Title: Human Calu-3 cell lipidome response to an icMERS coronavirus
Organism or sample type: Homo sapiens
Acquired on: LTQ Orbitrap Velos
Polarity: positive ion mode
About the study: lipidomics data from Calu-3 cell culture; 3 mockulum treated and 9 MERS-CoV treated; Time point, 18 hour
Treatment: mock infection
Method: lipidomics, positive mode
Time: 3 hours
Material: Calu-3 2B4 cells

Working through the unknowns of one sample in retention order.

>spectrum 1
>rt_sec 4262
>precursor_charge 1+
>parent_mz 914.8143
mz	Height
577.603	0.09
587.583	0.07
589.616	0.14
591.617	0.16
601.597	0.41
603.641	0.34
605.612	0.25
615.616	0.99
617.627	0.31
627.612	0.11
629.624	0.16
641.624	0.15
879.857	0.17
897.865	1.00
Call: Tentative composition C58H108NO6+.

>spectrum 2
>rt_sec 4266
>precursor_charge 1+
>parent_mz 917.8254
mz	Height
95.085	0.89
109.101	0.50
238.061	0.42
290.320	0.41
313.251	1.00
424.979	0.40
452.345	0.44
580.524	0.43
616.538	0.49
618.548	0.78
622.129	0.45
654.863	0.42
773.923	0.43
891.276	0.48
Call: Tentative composition C57H109N2O6+. A better scan would help confirm this.

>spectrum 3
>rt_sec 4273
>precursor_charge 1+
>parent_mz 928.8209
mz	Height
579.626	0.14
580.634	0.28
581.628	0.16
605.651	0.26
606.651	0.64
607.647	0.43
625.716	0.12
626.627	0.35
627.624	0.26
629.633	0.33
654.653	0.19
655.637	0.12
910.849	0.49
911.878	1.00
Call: Composition C59H108NO6+; not identified further. The selected precursor is its M+2 isotope peak.

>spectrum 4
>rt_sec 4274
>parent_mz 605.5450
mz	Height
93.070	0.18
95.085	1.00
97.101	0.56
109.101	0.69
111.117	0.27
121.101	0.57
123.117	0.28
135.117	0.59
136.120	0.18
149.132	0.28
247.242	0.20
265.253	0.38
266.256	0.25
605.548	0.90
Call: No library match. Tentative formulas, best first: C34H73N2O6+ (77% of fragment height). Fragments with one fitting formula: 149.132 C11H17+, 135.117 C10H15+, 123.117 C9H15+, 121.101 C9H13+, 111.117 C8H15+, 109.101 C8H13+, 97.101 C7H13+, 95.085 C7H11+, 93.070 C7H9+.

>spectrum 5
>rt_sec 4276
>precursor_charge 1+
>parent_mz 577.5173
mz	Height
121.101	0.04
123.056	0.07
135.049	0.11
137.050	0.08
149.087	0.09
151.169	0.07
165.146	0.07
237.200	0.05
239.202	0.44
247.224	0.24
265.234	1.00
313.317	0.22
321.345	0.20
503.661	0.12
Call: Composition C37H69O4+; not identified further. A better scan would help confirm this. Some main peaks are unassigned, so the spectrum may be mixed.

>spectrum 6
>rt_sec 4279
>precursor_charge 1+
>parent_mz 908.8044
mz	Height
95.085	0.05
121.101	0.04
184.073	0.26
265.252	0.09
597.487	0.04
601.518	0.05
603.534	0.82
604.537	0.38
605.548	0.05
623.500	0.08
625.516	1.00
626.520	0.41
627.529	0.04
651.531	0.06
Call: Tentative composition C59H106NO5+. This ion alone may not settle the call.
Peaks: m/z 95.085 C7H11+; m/z 121.101 C9H13+; m/z 184.073 C9H12O4+•; m/z 265.252 C18H33O+; m/z 597.487 C39H65O4+; m/z 601.518 C39H69O4+; m/z 603.534 C39H71O4+; m/z 605.548 C39H73O4+; m/z 625.516 C41H69O4+

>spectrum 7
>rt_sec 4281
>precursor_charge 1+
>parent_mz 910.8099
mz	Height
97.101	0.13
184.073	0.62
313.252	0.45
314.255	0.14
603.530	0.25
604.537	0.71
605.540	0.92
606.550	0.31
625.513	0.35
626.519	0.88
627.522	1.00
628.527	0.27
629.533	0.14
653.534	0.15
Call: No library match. No confident formula. Fragments with one fitting formula: 97.101 C7H13+.

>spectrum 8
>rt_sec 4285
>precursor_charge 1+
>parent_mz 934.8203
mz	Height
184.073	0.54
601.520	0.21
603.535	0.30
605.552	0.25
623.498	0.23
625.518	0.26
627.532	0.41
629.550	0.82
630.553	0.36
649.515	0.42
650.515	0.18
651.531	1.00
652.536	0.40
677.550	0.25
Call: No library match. No confident formula.

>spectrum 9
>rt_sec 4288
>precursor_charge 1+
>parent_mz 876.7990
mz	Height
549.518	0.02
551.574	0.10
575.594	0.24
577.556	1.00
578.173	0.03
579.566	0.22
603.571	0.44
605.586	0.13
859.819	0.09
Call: Tentative composition C55H106NO6+.
Peaks: m/z 551.574 C37H75O2+; m/z 577.556 C38H73O3+; m/z 603.571 C40H75O3+; m/z 605.586 C40H77O3+

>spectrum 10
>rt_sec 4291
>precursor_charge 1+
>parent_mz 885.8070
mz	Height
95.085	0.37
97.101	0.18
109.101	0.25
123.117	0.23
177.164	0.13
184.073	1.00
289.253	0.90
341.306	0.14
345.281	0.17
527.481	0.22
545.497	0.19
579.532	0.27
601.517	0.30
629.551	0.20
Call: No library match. No confident formula. Fragments with one fitting formula: 123.117 C9H15+, 109.101 C8H13+, 97.101 C7H13+, 95.085 C7H11+.

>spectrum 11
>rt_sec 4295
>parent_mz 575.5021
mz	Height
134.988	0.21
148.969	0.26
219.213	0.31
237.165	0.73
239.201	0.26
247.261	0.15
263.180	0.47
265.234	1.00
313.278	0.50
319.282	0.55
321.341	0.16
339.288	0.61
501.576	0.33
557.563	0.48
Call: Tentative composition C37H67O4+. Some main peaks are unassigned, so the spectrum may be mixed.

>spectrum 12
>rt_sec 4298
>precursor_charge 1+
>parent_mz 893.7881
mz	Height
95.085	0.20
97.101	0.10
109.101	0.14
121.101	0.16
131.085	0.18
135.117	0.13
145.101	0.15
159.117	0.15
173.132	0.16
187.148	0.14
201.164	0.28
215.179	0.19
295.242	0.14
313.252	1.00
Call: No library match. No confident formula. Fragments with one fitting formula: 173.132 C13H17+, 159.117 C12H15+, 145.101 C11H13+, 135.117 C10H15+, 131.085 C10H11+, 121.101 C9H13+, 109.101 C8H13+, 97.101 C7H13+, 95.085 C7H11+.

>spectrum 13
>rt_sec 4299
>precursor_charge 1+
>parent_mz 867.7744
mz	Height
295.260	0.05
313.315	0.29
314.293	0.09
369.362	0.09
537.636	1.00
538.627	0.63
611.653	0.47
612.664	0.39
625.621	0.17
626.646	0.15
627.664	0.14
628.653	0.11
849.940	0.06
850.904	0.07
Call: Tentative composition C57H103O5+. A better scan would help confirm this.

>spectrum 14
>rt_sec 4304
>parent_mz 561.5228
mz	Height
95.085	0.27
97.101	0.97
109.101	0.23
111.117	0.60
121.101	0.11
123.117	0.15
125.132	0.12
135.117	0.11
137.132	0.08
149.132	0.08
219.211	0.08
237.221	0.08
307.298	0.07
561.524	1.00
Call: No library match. Tentative formulas, best first: C37H69O3+ (100% of fragment height). Under C37H69O3+: fragment formulas: 307.298 C21H39O+, 237.221 C16H29O+, 219.211 C16H27+, 149.132 C11H17+, 137.132 C10H17+, 135.117 C10H15+, 125.132 C9H17+, 123.117 C9H15+, 121.101 C9H13+, 111.117 C8H15+, 109.101 C8H13+, 97.101 C7H13+, 95.085 C7H11+.

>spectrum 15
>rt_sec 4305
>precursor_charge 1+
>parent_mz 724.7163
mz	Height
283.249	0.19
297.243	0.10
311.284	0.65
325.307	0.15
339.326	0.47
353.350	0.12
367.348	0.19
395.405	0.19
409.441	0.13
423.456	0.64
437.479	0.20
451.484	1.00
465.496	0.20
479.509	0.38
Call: Tentative composition C46H94NO4+. A better scan would help confirm this.
